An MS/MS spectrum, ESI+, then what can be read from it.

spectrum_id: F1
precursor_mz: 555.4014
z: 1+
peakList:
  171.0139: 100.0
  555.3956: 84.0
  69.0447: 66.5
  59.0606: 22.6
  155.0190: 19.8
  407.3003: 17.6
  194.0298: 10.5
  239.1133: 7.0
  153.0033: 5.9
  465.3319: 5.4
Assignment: By mass alone: 69.0447 C3H5N2+, 59.0606 C2H7N2+. Formula: undetermined. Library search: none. tR 596 s.

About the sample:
MS platform: Q Exactive
This injection: run type: pooled QC; method: positive mode, Q Exactive, MS2 DDA
Dataset: DOM LCMS Interlab Ring Trial - Lab 2
